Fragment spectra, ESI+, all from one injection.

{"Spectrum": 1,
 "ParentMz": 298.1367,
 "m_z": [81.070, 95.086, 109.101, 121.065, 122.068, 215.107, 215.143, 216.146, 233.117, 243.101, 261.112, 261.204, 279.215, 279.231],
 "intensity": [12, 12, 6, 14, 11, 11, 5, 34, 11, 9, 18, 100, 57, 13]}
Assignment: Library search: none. No formula scored well. By mass alone: 95.086 C7H11+, 81.070 C6H9+.

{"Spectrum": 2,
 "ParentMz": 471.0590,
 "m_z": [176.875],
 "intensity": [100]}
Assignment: Reads as inorganic or metal-containing ion. (p = 0.65).

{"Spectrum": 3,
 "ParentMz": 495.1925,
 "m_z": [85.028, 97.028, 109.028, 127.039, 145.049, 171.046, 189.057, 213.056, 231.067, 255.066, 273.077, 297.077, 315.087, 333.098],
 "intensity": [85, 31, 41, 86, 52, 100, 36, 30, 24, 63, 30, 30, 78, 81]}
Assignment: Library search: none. No formula scored well. By mass alone: 97.028 C5H5O2+, 85.028 C4H5O2+.

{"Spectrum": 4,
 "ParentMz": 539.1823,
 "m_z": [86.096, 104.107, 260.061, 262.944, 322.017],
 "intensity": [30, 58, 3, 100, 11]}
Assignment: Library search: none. No formula scored well. By mass alone: 104.107 C5H14NO+, 86.096 C5H12N+. Commonly read as 104.107 (choline), though other structures fit.

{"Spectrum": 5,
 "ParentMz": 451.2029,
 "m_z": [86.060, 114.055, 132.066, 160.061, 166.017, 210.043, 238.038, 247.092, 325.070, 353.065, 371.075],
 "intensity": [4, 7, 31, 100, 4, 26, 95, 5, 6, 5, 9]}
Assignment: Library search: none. Ranked ion formulas (unconfirmed): C19H36N2O6PS+ (82% of fragment height). By mass alone: 132.066 C5H10NO3+, 114.055 C5H8NO2+.

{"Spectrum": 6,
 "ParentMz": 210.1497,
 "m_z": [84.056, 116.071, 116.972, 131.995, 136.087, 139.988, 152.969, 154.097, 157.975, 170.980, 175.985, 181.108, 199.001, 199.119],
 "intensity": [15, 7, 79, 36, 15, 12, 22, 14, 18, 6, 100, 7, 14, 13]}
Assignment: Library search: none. No formula scored well. By mass alone: 116.071 C5H10NO2+.

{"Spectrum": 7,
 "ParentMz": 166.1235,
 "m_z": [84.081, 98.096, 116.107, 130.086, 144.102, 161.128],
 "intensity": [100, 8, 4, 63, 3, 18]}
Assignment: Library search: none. No formula scored well. By mass alone: 98.096 C6H12N+, 84.081 C5H10N+. Commonly read as 84.081 (lysine or pipecolate immonium), though other structures fit.

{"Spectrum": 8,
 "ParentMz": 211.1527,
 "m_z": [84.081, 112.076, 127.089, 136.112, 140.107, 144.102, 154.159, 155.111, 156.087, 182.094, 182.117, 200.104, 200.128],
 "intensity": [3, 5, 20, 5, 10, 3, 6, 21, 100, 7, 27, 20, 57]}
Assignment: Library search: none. No formula scored well.
